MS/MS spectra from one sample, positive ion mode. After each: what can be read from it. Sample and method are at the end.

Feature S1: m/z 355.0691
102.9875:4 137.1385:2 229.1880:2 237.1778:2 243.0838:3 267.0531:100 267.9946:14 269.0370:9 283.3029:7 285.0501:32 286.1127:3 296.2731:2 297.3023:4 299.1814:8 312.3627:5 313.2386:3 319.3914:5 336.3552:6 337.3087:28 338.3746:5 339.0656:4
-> Likely siloxane background ion. This scan alone may not settle the call. (p = 0.93). tR 2048 s.

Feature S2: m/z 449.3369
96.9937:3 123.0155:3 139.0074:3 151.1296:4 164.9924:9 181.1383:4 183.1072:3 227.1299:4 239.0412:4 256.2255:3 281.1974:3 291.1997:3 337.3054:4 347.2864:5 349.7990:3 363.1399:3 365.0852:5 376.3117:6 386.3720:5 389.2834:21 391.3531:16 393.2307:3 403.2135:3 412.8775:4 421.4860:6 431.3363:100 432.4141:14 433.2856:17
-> Best ion formula, uncertain: C26H45N2O4+. This scan alone may not settle the call. Some main peaks are unassigned, so the spectrum may be mixed. tR 2062 s.

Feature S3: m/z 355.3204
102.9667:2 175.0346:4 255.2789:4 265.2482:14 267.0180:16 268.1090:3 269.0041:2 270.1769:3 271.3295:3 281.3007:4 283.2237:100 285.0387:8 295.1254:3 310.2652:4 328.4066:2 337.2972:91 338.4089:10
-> Ion formula C22H43O3+; adduct and structure open. This scan alone may not settle the call. Some main peaks are unassigned, so the spectrum may be mixed. tR 1984 s.

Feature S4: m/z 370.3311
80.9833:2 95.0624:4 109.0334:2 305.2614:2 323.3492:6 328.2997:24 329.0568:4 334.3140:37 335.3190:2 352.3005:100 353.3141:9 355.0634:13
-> Best ion formula, uncertain: C22H44NO3+. This scan alone may not settle the call. tR 2012 s.

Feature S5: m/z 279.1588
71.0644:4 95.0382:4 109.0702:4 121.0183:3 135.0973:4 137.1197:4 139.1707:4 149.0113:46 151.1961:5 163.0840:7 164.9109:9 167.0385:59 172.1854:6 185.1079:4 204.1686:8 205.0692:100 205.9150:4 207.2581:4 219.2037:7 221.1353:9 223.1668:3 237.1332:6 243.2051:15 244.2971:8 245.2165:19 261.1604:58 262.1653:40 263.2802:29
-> Ion formula C16H23O4+; adduct and structure open. This scan alone may not settle the call. Some main peaks are unassigned, so the spectrum may be mixed. tR 1993 s.

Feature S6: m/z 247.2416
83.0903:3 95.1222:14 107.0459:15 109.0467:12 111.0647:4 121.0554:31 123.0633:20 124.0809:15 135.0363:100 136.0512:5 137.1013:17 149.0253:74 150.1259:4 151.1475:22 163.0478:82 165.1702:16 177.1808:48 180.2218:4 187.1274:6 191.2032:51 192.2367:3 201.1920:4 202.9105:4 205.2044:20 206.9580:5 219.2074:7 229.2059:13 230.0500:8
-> Ion formula C18H31+; adduct and structure open. This scan alone may not settle the call. Some main peaks are unassigned, so the spectrum may be mixed. tR 2025 s.

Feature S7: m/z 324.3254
95.0853:6[C7H11+] 97.1008:10[C7H13+] 100.0753:4[C5H10NO+] 109.1011:6[C8H13+] 111.0803:4[C7H11O+] 111.1166:7[C8H15+] 114.0911:8[C6H12NO+] 121.1010:6[C9H13+] 123.1167:4[C9H15+] 125.0962:3[C8H13O+] 125.1324:3[C9H17+] 128.1069:7[C7H14NO+] 135.1168:8[C10H15+] 139.1118:4[C9H15O+] 142.1225:5[C8H16NO+] 149.1324:8[C11H17+] 156.1383:4[C9H18NO+] 163.1481:5[C12H19+] 170.1535:4[C10H20NO+] 177.1640:4[C13H21+] 184.1698:3[C11H22NO+] 198.1852:3[C12H24NO+] 212.2001:3[C13H26NO+] 226.2167:3[C14H28NO+ (C7H14 lost)] 268.2634:3[C17H34NO+ (C4H8 lost)] 289.2888:22[C21H37+ (H2O + NH3 lost)] 307.2991:24[C21H39O+ (NH3 lost)] 324.3256:100[C21H42NO+ (precursor)]
-> Ion C21H42NO+, likely [M+H]+ of C21H41NO; structure open. Likely class: Fatty Acyls. (p = 0.94). tR 2022 s.

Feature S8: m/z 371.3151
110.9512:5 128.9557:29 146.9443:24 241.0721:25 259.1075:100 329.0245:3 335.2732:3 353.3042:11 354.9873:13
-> Ion formula C22H43O4+; adduct and structure open. This scan alone may not settle the call. Some main peaks are unassigned, so the spectrum may be mixed. tR 2002 s.

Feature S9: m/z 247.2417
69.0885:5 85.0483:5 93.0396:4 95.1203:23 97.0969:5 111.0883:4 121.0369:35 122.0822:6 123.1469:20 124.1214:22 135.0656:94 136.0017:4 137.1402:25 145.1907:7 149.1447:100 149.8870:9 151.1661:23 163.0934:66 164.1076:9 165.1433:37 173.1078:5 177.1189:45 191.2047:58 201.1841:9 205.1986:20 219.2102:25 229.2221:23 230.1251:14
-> Ion formula C18H31+; adduct and structure open. This scan alone may not settle the call. Some main peaks are unassigned, so the spectrum may be mixed. tR 1957 s.

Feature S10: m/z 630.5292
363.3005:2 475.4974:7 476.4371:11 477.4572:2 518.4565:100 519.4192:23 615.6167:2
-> Likely inorganic or metal-containing ion. This scan alone may not settle the call. (p = 0.78). tR 2000 s.

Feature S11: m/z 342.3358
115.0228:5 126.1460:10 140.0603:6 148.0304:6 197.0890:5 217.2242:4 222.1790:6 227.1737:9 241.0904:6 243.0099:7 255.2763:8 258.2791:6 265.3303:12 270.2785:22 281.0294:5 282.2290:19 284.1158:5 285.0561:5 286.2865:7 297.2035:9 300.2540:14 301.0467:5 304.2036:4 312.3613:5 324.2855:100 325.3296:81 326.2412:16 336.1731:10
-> Best ion formula, uncertain: C21H44NO2+. tR 1955 s.

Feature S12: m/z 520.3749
128.9532:2 142.0268:2 155.0100:6[C3H8O5P+] 348.3621:100[C24H46N+] 366.3723:62[C24H48NO+] 446.3396:17[C24H49NO4P+ (C3H6O2 lost)] 502.3649:45[C27H53NO5P+ (H2O lost)] 520.3749:65[C27H55NO6P+ (precursor)]
-> Probably LPC O-19:2, C27H54NO6P, as [M+H]+. (p = 0.81). tR 2015 s.

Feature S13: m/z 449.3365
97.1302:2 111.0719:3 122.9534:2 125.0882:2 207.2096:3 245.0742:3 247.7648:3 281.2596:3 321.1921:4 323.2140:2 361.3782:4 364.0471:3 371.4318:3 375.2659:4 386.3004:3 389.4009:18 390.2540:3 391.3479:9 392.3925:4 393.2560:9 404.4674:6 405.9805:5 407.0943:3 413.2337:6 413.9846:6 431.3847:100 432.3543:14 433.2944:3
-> Best ion formula, uncertain: C26H45N2O4+. This scan alone may not settle the call. Some main peaks are unassigned, so the spectrum may be mixed. tR 1999 s.

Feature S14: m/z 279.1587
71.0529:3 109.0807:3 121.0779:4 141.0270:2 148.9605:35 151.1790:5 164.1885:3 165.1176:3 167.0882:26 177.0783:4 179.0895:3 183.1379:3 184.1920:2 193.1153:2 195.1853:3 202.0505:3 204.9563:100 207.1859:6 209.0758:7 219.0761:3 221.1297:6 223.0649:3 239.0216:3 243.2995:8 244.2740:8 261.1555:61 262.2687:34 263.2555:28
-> Ion formula C16H23O4+; adduct and structure open. This scan alone may not settle the call. Some main peaks are unassigned, so the spectrum may be mixed. tR 2055 s.

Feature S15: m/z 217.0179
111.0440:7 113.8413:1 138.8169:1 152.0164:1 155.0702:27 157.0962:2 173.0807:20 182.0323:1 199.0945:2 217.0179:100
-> By mass alone: 111.0440 C6H7O2+. tR 2017 s.

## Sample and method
Organism: Homo sapiens
MS platform: LTQ Orbitrap Velos
Sample metadata: time: 7 hours; method: lipidomics, positive mode; material: Calu-3 2B4 cells; treatment: MERS-CoV delta4b mutant infection
Title: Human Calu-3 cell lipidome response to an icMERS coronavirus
